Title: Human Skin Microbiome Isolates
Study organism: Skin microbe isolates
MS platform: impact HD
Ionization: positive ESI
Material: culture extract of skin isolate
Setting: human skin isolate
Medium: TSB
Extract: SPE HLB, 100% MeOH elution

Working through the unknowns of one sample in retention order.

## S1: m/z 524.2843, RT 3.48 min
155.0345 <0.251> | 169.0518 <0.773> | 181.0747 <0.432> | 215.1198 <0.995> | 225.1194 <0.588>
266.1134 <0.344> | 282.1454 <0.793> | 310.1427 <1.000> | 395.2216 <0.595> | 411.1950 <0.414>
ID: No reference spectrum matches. No confident formula.

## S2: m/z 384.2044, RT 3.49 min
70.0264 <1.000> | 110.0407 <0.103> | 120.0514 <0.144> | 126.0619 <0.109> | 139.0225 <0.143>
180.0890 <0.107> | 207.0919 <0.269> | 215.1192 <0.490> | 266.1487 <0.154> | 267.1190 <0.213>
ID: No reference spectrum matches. No confident formula.

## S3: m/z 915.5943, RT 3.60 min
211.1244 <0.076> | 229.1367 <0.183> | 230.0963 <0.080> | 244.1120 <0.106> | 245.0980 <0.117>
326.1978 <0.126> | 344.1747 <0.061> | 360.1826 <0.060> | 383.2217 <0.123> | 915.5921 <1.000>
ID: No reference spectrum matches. No confident formula.

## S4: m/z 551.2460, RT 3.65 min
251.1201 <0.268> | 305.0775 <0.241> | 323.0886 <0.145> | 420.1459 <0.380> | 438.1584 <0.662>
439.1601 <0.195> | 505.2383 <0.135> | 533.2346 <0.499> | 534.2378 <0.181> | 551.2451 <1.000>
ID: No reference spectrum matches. No confident formula. Precursor loses H2O to 533.2346, CH2O2 to 505.2383.

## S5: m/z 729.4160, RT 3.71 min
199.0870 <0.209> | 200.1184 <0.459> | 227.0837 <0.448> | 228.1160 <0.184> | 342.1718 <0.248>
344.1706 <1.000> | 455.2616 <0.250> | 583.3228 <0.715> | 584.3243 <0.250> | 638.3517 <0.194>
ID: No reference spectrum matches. No confident formula. Precursor loses C3H9NO2 to 638.3517.

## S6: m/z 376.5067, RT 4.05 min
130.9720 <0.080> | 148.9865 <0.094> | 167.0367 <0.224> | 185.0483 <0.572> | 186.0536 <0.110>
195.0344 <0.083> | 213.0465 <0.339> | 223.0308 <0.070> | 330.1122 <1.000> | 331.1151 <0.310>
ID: Reads as inorganic or metal-containing ion. A better scan would help confirm this.

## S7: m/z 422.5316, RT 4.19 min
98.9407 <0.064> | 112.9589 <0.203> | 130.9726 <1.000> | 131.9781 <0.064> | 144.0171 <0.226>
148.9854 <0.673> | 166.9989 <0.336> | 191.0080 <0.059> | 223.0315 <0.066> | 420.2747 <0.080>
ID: Reads as inorganic or metal-containing ion.

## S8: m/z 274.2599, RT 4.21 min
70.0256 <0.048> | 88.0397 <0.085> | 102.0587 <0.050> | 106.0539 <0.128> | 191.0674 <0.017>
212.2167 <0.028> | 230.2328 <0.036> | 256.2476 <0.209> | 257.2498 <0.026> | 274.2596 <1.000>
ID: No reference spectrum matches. No confident formula. Precursor loses H2O to 256.2476.

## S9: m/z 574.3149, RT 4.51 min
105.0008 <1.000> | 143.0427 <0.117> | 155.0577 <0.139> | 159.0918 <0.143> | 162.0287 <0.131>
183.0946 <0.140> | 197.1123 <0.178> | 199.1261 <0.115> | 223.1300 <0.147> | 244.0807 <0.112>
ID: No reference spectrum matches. No confident formula. Low-mass fragments fit 159.0918 C10H11N2+.

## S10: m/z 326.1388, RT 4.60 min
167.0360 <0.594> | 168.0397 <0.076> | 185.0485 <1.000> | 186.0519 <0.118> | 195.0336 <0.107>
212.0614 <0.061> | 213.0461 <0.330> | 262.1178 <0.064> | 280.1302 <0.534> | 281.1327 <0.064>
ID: Likely formula C19H19NO4 ([M+H]+, ion C19H20NO4+).

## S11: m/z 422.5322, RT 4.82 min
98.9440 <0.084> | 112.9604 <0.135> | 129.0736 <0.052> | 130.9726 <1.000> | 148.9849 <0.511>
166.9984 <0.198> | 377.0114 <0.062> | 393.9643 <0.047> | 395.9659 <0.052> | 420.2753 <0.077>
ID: Reads as inorganic or metal-containing ion.

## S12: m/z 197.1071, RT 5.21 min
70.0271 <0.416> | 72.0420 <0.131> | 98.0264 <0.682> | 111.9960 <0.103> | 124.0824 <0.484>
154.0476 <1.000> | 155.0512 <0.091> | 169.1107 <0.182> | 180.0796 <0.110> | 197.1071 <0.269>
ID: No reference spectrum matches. No confident formula. Precursor loses NH3 to 180.0796, CO to 169.1107.

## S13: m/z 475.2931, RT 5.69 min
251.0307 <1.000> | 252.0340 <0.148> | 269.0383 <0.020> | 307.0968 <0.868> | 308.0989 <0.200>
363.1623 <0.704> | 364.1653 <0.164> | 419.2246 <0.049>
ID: Tentative composition C26H35N8O+. Another ion of the same compound would help confirm this. Much of the strong signal is not assigned to this ion.

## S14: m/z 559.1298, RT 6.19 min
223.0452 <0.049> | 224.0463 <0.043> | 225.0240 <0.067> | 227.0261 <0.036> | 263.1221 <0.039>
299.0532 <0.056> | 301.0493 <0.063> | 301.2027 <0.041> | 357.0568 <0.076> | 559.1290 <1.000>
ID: Tentative composition C26H25ClN6NaO3S+. A better scan would help confirm this.
Candidates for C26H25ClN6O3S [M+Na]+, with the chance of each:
- N#CCCN(C1CCCC1)S(=O)(=O)c1ccc(Nc2ncc3c(n2)-c2ccc(Cl)cc2NC(=O)C3)cc1 (0.08)
- [C-]#[N+]CCN(C1CCCC1)S(=O)(=O)c1ccc(Nc2ncc3c(n2)-c2ccc(Cl)cc2NC(=O)C3)cc1 (0.03)
- other (0.89)

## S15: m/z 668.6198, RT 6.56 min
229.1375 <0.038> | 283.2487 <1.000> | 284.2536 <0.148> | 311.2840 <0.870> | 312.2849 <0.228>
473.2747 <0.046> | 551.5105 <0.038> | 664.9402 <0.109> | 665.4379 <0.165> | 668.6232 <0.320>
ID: Tentative composition C41H82NO5+. A better scan would help confirm this.

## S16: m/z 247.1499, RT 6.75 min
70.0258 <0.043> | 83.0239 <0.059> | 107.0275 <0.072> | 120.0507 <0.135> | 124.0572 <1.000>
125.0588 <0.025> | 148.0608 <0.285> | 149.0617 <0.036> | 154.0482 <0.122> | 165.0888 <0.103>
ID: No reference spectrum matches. No confident formula.

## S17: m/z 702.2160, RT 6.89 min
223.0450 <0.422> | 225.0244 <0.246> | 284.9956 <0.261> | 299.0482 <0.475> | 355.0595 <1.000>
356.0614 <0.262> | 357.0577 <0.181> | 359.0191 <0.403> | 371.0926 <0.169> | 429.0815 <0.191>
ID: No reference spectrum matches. Formula candidates: C32H36N3O15+ (90% of fragment height).

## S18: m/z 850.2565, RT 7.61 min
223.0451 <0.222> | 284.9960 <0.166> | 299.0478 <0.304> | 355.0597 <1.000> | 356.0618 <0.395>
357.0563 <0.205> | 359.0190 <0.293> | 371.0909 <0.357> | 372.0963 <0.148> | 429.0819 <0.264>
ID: Tentative composition C42H44NO18+. Another ion of the same compound would help confirm this.

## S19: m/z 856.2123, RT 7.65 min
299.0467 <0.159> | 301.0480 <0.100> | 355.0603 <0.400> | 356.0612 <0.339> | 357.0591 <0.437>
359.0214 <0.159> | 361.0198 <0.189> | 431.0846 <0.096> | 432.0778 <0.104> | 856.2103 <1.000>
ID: Tentative composition C42H40NaO18+. What was isolated is the M+1 isotope of that ion.

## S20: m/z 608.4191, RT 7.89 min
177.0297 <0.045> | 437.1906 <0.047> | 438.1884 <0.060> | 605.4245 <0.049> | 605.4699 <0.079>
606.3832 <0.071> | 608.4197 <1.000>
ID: Tentative composition C31H64NO6P2+. A better scan would help confirm this.

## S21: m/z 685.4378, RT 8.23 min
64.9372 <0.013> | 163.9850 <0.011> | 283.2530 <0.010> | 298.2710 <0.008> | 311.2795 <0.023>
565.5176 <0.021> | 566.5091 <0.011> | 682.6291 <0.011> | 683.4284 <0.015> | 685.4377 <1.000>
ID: The ion is C42H63NaO4P+. Another ion of the same compound would help confirm this.

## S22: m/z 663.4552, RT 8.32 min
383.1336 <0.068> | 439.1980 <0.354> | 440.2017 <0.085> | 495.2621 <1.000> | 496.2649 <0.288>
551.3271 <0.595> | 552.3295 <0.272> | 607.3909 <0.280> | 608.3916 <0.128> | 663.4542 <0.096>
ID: The ion is C42H64O4P+. A better scan would help confirm this.

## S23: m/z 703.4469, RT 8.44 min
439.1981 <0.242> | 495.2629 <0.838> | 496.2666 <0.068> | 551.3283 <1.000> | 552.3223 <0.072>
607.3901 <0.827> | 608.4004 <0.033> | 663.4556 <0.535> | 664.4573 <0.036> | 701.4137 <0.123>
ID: Tentative composition C42H65NaO5P+.

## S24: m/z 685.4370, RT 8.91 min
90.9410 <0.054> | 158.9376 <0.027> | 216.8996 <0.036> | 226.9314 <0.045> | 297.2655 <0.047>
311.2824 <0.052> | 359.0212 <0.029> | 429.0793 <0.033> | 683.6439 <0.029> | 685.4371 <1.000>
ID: The ion is C42H63NaO4P+. Another ion of the same compound would help confirm this.

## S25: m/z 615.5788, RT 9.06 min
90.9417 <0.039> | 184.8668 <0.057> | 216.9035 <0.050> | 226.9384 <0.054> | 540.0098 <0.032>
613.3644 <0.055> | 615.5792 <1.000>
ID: Reads as inorganic or metal-containing ion.

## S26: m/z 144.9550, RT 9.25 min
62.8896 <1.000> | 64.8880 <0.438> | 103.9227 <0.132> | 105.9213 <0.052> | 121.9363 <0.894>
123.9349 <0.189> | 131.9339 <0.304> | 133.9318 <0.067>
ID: Reads as inorganic or metal-containing ion.

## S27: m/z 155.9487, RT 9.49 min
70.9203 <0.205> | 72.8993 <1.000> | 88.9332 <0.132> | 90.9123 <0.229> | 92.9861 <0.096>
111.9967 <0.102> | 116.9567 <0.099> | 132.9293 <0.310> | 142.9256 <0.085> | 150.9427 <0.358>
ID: Reads as inorganic or metal-containing ion.

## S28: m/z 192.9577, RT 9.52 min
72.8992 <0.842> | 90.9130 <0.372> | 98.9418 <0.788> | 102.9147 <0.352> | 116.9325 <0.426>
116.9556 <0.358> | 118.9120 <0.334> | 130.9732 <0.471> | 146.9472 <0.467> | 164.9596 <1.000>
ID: Reads as inorganic or metal-containing ion.

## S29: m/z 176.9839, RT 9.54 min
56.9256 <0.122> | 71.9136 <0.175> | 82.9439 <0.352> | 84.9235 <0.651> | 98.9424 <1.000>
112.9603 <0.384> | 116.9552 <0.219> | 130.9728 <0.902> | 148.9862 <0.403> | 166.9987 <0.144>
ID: Reads as inorganic or metal-containing ion.

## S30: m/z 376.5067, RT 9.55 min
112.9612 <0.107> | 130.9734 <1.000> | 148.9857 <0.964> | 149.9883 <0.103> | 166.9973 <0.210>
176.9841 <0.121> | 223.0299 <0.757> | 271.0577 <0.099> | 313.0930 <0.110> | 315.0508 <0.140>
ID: Reads as inorganic or metal-containing ion. A better scan would help confirm this.

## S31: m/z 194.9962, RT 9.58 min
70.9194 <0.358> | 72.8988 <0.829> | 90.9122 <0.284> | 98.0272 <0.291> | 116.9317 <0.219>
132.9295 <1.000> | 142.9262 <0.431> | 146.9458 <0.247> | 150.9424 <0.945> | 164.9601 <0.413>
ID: Reads as inorganic or metal-containing ion.

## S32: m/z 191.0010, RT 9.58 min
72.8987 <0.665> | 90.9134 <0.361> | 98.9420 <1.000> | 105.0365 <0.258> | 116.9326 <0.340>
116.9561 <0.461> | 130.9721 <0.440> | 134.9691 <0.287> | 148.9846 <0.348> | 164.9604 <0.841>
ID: Reads as inorganic or metal-containing ion.

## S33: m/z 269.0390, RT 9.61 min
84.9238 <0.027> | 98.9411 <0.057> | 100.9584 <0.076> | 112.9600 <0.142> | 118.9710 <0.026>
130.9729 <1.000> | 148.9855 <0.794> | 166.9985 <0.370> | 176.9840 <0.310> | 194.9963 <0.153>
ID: Reads as inorganic or metal-containing ion.

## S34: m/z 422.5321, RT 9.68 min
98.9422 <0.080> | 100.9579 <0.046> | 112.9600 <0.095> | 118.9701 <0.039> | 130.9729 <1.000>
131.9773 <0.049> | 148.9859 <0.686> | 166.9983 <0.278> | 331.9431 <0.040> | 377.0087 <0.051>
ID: Reads as inorganic or metal-containing ion.

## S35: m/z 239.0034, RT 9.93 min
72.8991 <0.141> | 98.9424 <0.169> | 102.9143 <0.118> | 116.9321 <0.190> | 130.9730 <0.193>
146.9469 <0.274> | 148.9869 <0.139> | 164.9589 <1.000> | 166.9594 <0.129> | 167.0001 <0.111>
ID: Reads as inorganic or metal-containing ion.
